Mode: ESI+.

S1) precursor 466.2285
Main peaks, above 10% of base peak | 155.0702 [C8H11O3+] 87.0446 [C4H7O2+] 259.1174 [C12H19O6+] 173.0808 [C8H13O4+] 191.0912 [C8H15O5+] 277.1280 [C12H21O7+] 105.0549 [C4H9O3+]
Other peaks, below 10% | 241.1069 [C12H17O5+] 345.1541 [C16H25O8+] 363.1651 [C16H27O9+]
Result: Likely CC(O)CC(=O)OC(C)CC(=O)OC(C)CC(=O)OC(C)CC(=O)OC(C)CC(=O)O (C20H32O11, [M+NH4]+). Class: Carboxylic acids and derivatives. (p = 0.74). It comes off at 282 s.
Chance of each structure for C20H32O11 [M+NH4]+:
CC(O)CC(=O)OC(C)CC(=O)OC(C)CC(=O)OC(C)CC(=O)OC(C)CC(=O)O, p=0.74
not listed, p=0.26

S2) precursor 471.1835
Main peaks, above 10% of base peak | 471.1835 [C20H32NaO11+ (precursor)] 281.0994 [C12H18NaO6+] 299.1100 [C12H20NaO7+] 195.0628 [C8H12NaO4+] 367.1360 [C16H24NaO8+] 213.0732 [C8H14NaO5+] 385.1466 [C16H26NaO9+ (loss of C4H6O2)]
Other peaks, below 10% | 127.0366
Result: Likely CC(O)CC(=O)OC(C)CC(=O)OC(C)CC(=O)OC(C)CC(=O)OC(C)CC(=O)O (C20H32O11, [M+Na]+). Class: Carboxylic acids and derivatives. (p = 0.78). It comes off at 284 s.
Chance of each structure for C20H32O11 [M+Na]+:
CC(O)CC(=O)OC(C)CC(=O)OC(C)CC(=O)OC(C)CC(=O)OC(C)CC(=O)O, p=0.78
not listed, p=0.22

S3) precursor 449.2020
Main peaks, above 10% of base peak | 87.0446 [C4H7O2+] 155.0702 [C8H11O3+] 173.0809 [C8H13O4+] 259.1175 [C12H19O6+] 191.0910 [C8H15O5+] 105.0547 [C4H9O3+]
Other peaks, below 10% | 277.1280 [C12H21O7+] 241.1072 [C12H17O5+]
Result: Tentatively CC(O)CC(=O)OC(C)CC(=O)OC(C)CC(=O)OC(C)CC(=O)OC(C)CC(=O)O (C20H32O11, [M+H]+). Class: Carboxylic acids and derivatives. (p = 0.52). It comes off at 284 s.
Chance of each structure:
CC(O)CC(=O)OC(C)CC(=O)OC(C)CC(=O)OC(C)CC(=O)OC(C)CC(=O)O as [M+H]+, p=0.52
CC(O)CC(=O)OC(C)CC(=O)OCC(OC(=O)CC(C)OC(=O)CC(C)O)C(O)CO as [M+H-H2O]+, p=0.06
CC(O)CC(=O)OC(C)CC(=O)OCC(O)C(O)COC(=O)CC(C)OC(=O)CC(C)O as [M+H-H2O]+, p=0.05
CC(O)CC(=O)OC(C)CC(=O)OC(CO)C(CO)OC(=O)CC(C)OC(=O)CC(C)O as [M+H-H2O]+, p=0.05
CC(O)CC(=O)OCC(OC(=O)CC(C)O)C(COC(=O)CC(C)O)OC(=O)CC(C)O as [M+H-H2O]+, p=0.04
not listed, p=0.28

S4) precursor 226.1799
Main peaks, above 10% of base peak | 226.1801 [C13H24NO2+ (precursor)] 180.1746 [C12H22N+ (loss of CH2O2)] 162.0073 161.9696 84.9603 143.9968 163.1481 [C12H19+ (loss of CH5NO2)] 95.0861 [C7H11+] 117.9800 81.0704 [C6H9+] 114.9566 107.0860 [C8H11+] 173.1326 [C13H17+ (loss of 2 H2O + NH3)] 83.0860 [C6H11+] 121.1015 [C9H13+] 93.0702 [C7H9+] 115.9644 116.9721 208.1695 [C13H22NO+ (loss of H2O)] 131.0857 [C10H11+ (loss of C3H13NO2)] 97.1016 [C7H13+] 143.9590
Result: Ion formula probably C13H24NO2+. (p = 0.80). It comes off at 286 s.

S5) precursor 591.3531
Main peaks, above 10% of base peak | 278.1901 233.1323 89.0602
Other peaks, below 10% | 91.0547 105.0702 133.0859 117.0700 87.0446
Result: Fragments with one fitting formula: 117.0700 C9H9+, 105.0702 C8H9+, 91.0547 C7H7+, 89.0602 C4H9O2+. It comes off at 292 s.

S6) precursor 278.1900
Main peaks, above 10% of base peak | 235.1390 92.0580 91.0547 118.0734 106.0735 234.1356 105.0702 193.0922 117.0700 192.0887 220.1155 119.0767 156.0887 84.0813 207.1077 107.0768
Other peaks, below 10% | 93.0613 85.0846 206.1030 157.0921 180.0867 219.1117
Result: Ion formula probably C20H24N+. Much of the strong signal is not assigned to this ion. It comes off at 293 s.

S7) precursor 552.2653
Main peaks, above 10% of base peak | 155.0702 [C8H11O3+] 87.0446 [C4H7O2+] 259.1175 [C12H19O6+] 173.0808 [C8H13O4+] 345.1542 [C16H25O8+] 191.0913 [C8H15O5+] 241.1069 [C12H17O5+]
Other peaks, below 10% | 277.1281 [C12H21O7+] 363.1647 [C16H27O9+] 105.0550 [C4H9O3+]
Result: Likely CC(O)CC(=O)OC(C)CC(=O)OC(C)CC(=O)OC(C)CC(=O)OC(C)CC(=O)OC(C)CC(=O)O (C24H38O13, [M+NH4]+). Class: Carboxylic acids and derivatives. (p = 0.76). It comes off at 305 s.
Chance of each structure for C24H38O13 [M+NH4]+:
CC(O)CC(=O)OC(C)CC(=O)OC(C)CC(=O)OC(C)CC(=O)OC(C)CC(=O)OC(C)CC(=O)O, p=0.76
not listed, p=0.24

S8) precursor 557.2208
Main peaks, above 10% of base peak | 557.2202 [C24H38NaO13+ (precursor)] 281.0993 [C12H18NaO6+] 195.0627 [C8H12NaO4+] 367.1360 [C16H24NaO8+] 299.1099 [C12H20NaO7+] 385.1466 [C16H26NaO9+] 213.0732 [C8H14NaO5+] 453.1728 [C20H30NaO10+]
Other peaks, below 10% | 471.1835 [C20H32NaO11+ (loss of C4H6O2)] 89.0602 [C4H9O2+] 133.0860 [C6H13O3+]
Result: Likely CC(O)CC(=O)OC(C)CC(=O)OC(C)CC(=O)OC(C)CC(=O)OC(C)CC(=O)OC(C)CC(=O)O (C24H38O13, [M+Na]+). Class: Carboxylic acids and derivatives. (p = 0.79). It comes off at 305 s.
Chance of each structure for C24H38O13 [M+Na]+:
CC(O)CC(=O)OC(C)CC(=O)OC(C)CC(=O)OC(C)CC(=O)OC(C)CC(=O)OC(C)CC(=O)O, p=0.79
not listed, p=0.21

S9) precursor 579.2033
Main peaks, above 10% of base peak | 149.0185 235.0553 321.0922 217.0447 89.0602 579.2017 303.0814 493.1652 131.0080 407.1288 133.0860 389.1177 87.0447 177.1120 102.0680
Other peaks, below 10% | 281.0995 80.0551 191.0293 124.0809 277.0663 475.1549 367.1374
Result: Fragments with one fitting formula: 89.0602 C4H9O2+, 87.0447 C4H7O2+. Commonly read as 89.0602 (polyethylene glycol unit), though other structures fit. It comes off at 306 s.

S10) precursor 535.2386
Main peaks, above 10% of base peak | 155.0701 [C8H11O3+] 87.0446 [C4H7O2+] 89.0602 [C4H9O2+] 133.0859 [C6H13O3+] 173.0804 [C8H13O4+] 259.1170 [C12H19O6+] 262.9228 177.1124 [C8H17O4+] 191.0914 [C8H15O5+] 80.0553 124.0811
Other peaks, below 10% | 277.1299 [C12H21O7+] 194.9357 105.0552 [C4H9O3+] 102.0680 241.1069 [C12H17O5+] 330.9118 184.0734 218.0964 345.1531 124.0101 206.9146
Result: Tentatively CC(O)CC(=O)OC(C)CC(=O)OC(C)CC(=O)OC(C)CC(=O)OC(C)CC(=O)OC(C)CC(=O)O (C24H38O13, [M+H]+). Class: Carboxylic acids and derivatives. (p = 0.67). It comes off at 306 s.
Chance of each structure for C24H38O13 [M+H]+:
CC(O)CC(=O)OC(C)CC(=O)OC(C)CC(=O)OC(C)CC(=O)OC(C)CC(=O)OC(C)CC(=O)O, p=0.67
not listed, p=0.33

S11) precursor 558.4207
Main peaks, above 10% of base peak | 117.0913 [C6H13O2+] 89.0602 [C4H9O2+] 175.1326 [C9H19O3+] 133.0860 [C6H13O3+] 87.0446 [C4H7O2+] 233.1738 115.0757 [C6H11O2+]
Other peaks, below 10% | 177.1121 [C8H17O4+] 102.0681 146.0938 80.0550 101.0963 [C6H13O+] 104.1074 97.0652 [C6H9O+] 199.1253 221.1392 [C10H21O5+] 168.1079 358.2719 157.1222 522.3138 111.0398 124.0808
Result: [M+NH4]+ of C27H56O10; a weak lead is PPG (9), CC(O)COC(C)COC(C)COC(C)COC(C)COC(C)COC(C)COC(C)COC(C)CO or something close to it. (p = 0.59). It comes off at 316 s.
Chance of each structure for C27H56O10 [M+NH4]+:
PPG (9), CC(O)COC(C)COC(C)COC(C)COC(C)COC(C)COC(C)COC(C)COC(C)CO, p=0.35
not listed, p=0.65

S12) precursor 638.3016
Main peaks, above 10% of base peak | 155.0702 [C8H11O3+] 87.0446 [C4H7O2+] 259.1174 [C12H19O6+] 173.0808 [C8H13O4+] 345.1541 [C16H25O8+] 241.1068 [C12H17O5+]
Other peaks, below 10% | 191.0912 [C8H15O5+] 277.1277 [C12H21O7+] 363.1646 [C16H27O9+] 431.1906 [C20H31O10+] 105.0549 449.2020
Result: Likely CC(O)CC(=O)OC(C)CC(=O)OC(C)CC(=O)OC(C)CC(=O)OC(C)CC(=O)OC(C)CC(=O)OC(C)CC(=O)O (C28H44O15, [M+NH4]+). Class: Carboxylic acids and derivatives. (p = 0.75). It comes off at 317 s.
Chance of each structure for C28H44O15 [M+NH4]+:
CC(O)CC(=O)OC(C)CC(=O)OC(C)CC(=O)OC(C)CC(=O)OC(C)CC(=O)OC(C)CC(=O)OC(C)CC(=O)O, p=0.75
not listed, p=0.25

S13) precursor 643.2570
Main peaks, above 10% of base peak | 643.2567 [C28H44NaO15+ (precursor)] 281.0993 [C12H18NaO6+] 195.0627 [C8H12NaO4+] 367.1360 [C16H24NaO8+] 453.1727 [C20H30NaO10+] 385.1465 [C16H26NaO9+] 299.1097 [C12H20NaO7+] 213.0731 [C8H14NaO5+]
Other peaks, below 10% | 471.1835 [C20H32NaO11+] 539.2095 [C24H36NaO12+] 557.2198 [C24H38NaO13+ (loss of C4H6O2)] 89.0602
Result: Likely CC(O)CC(=O)OC(C)CC(=O)OC(C)CC(=O)OC(C)CC(=O)OC(C)CC(=O)OC(C)CC(=O)OC(C)CC(=O)O (C28H44O15, [M+Na]+). Class: Carboxylic acids and derivatives. (p = 0.80). It comes off at 318 s.
Chance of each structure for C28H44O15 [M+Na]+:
CC(O)CC(=O)OC(C)CC(=O)OC(C)CC(=O)OC(C)CC(=O)OC(C)CC(=O)OC(C)CC(=O)OC(C)CC(=O)O, p=0.80
not listed, p=0.20

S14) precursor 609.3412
Main peaks, above 10% of base peak | 609.3394 [C34H50NaO8+ (precursor)] 89.0602 133.0860
Other peaks, below 10% | 87.0445 [C4H7O2+] 177.1123 102.0678 184.0733 [C9H12O4+•] 200.9528 124.0810 146.0934 80.0549 131.0704 [C6H11O3+] 117.0916 [C6H13O2+] 221.1384 90.0635 457.1959 168.1077 378.0509 199.1245 115.0757 [C6H11O2+]
Result: Likely Cc1cc(CCC(=O)OCCOCCOCCOC(=O)CCc2cc(C)c(O)c(C(C)(C)C)c2)cc(C(C)(C)C)c1O or a close isomer (C34H50O8, [M+Na]+). Another ion of the same compound would help confirm this. (p = 0.75). It comes off at 318 s.

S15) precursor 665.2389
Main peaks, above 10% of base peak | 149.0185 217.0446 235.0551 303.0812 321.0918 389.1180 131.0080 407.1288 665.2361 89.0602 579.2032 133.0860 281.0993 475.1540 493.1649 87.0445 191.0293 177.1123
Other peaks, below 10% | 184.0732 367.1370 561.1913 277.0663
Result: Fragments with one fitting formula: 89.0602 C4H9O2+, 87.0445 C4H7O2+. Commonly read as 89.0602 (polyethylene glycol unit), though other structures fit. It comes off at 318 s.

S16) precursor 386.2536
Main peaks, above 10% of base peak | 207.1016 [C12H15O3+] 177.1273 [C12H17O+] 87.0446 [C4H7O2+] 121.0649 [C8H9O+] 263.1637 313.1648 [C16H25O6+ (loss of C4H11N)]
Other peaks, below 10% | 163.0750 [C10H11O2+] 133.0861
Result: Likely Cc1cc(CCC(=O)OCCOCCOCCO)cc(C(C)(C)C)c1O (C20H32O6, [M+NH4]+). Class: Benzene and substituted derivatives. (p = 0.80). It comes off at 320 s.
Chance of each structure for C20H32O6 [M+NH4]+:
Cc1cc(CCC(=O)OCCOCCOCCO)cc(C(C)(C)C)c1O, p=0.80
not listed, p=0.20

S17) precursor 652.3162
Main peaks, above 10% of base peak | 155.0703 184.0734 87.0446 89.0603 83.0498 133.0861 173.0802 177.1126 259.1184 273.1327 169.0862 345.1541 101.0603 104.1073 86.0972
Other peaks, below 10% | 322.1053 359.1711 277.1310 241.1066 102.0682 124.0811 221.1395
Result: Fragments with one fitting formula: 104.1073 C5H14NO+, 101.0603 C5H9O2+, 89.0603 C4H9O2+, 87.0446 C4H7O2+, 86.0972 C5H12N+, 83.0498 C5H7O+. Commonly read as 89.0603 (polyethylene glycol unit), though other structures fit. It comes off at 324 s.

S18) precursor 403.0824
Main peaks, above 10% of base peak | 403.0821 [C24H19O2S2+ (precursor)] 152.0621 [C12H8+•] 278.0757 [C18H14OS+•] 293.0626 [C18H13O2S+] 261.0728 [C18H13S+] 310.0660 326.0439 [C18H14O2S2+•]
Other peaks, below 10% | 185.0603 [C12H9O2+] 169.0648 [C12H9O+] 173.0597 [C11H9O2+] 184.0343 201.0541 229.1015 [C18H13+] 228.0939 262.0779 168.0572 260.0657 262.1024 277.0694 [C18H13OS+] 185.0433 [C12H9S+] 91.9531 153.0703
Result: Ion C24H19O2S2+, likely [M+H]+ of C24H18O2S2; structure open. Class: Benzene and substituted derivatives. (p = 0.74). It comes off at 326 s.
Chance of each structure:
1-(benzenesulfinyl)-4-[4-(benzenesulfinyl)phenyl]benzene, O=S(c1ccccc1)c1ccc(-c2ccc(S(=O)c3ccccc3)cc2)cc1 as [M+H]+, p=0.44
O=S(c1ccccc1)c1ccc([S+](=O)(c2ccccc2)c2ccccc2)cc1 as [M]+ (in silico), p=0.04
not listed, p=0.52

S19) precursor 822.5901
Main peaks, above 10% of base peak | 87.0446 [C4H7O2+] 233.1899 [C16H25O+] 277.2160 [C18H29O2+] 89.0603 [C4H9O2+] 147.0805 [C10H11O+] 121.0650 [C8H9O+] 131.0704 [C6H11O3+] 133.0860 [C6H13O3+] 175.0973 [C8H15O4+] 149.0961 [C10H13O+] 321.2426 [C20H33O3+] 165.0912 [C10H13O2+] 163.1118 [C11H15O+] 191.1061 135.0806 [C9H11O+] 193.1221 [C12H17O2+] 259.2058 [C18H27O+]
Other peaks, below 10% | 177.1145 275.2367 [C19H31O+] 177.1278 [C12H17O+] 184.0737 161.0959 [C11H13O+]
Result: Ion C43H84NO13+, likely [M+NH4]+ of C43H80O13; structure open. (p = 0.79). It comes off at 327 s.

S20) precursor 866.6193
Main peaks, above 10% of base peak | 87.0445 [C4H7O2+] 277.2162 [C18H29O2+] 233.1899 [C16H25O+] 89.0602 [C4H9O2+] 147.0804 [C10H11O+] 121.0651 [C8H9O+] 133.0860 [C6H13O3+] 131.0703 [C6H11O3+] 149.0958 [C10H13O+] 175.0967 [C8H15O4+] 165.0913 [C10H13O2+] 135.0806 [C9H11O+] 193.1227 [C12H17O2+] 117.0912 [C6H13O2+]
Other peaks, below 10% | 191.1069 [C12H15O2+] 161.0963 [C11H13O+] 119.0495 [C8H7O+] 163.1117 [C11H15O+] 159.1168 [C12H15+] 177.1126 [C8H17O4+] 275.2376 [C19H31O+] 247.2045
Result: Ion formula probably C45H88NO14+. (p = 0.54). It comes off at 328 s.

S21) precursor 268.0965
Main peaks, above 10% of base peak | 268.0968 [C16H14NO3+ (precursor)] 212.1071 [C14H14NO+ (loss of C2O2)]
Other peaks, below 10% | 184.1120 [C13H14N+ (loss of C3O3)] 90.9771 227.1257 91.0548 [C7H7+] 158.9643 83.0861 172.9771 95.0863 81.0706 [C6H9+] 226.2534 240.1026 [C15H14NO2+ (loss of CO)] 250.1873 97.1015 92.0579 96.0896 227.7526 91.9535 84.0939
Result: Ion formula probably C16H14NO3+. Class: Coumarins and derivatives. (p = 0.87). It comes off at 329 s.
Chance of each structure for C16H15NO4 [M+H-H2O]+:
Coumarin 343, O=C(O)c1cc2cc3c4c(c2oc1=O)CCCN4CCC3, p=0.30
not listed, p=0.70

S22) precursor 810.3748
Main peaks, above 10% of base peak | 155.0702 [C8H11O3+] 87.0446 [C4H7O2+] 259.1174 [C12H19O6+] 345.1541 [C16H25O8+] 241.1069 [C12H17O5+] 173.0807 [C8H13O4+]
Other peaks, below 10% | 431.1916 [C20H31O10+] 277.1277 191.0916 363.1645
Result: Likely CC(O)CC(=O)OC(C)CC(=O)OC(C)CC(=O)OC(C)CC(=O)OC(C)CC(=O)OC(C)CC(=O)OC(C)CC(=O)OC(C)CC(=O)OC(C)CC(=O)O (C36H56O19, [M+NH4]+). Class: Carboxylic acids and derivatives. (p = 0.75). It comes off at 331 s.
Chance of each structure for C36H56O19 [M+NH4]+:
CC(O)CC(=O)OC(C)CC(=O)OC(C)CC(=O)OC(C)CC(=O)OC(C)CC(=O)OC(C)CC(=O)OC(C)CC(=O)OC(C)CC(=O)OC(C)CC(=O)O, p=0.75
not listed, p=0.25

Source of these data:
Acquired on: Q Exactive
Method: positive mode
Run type: pooled QC
Dataset: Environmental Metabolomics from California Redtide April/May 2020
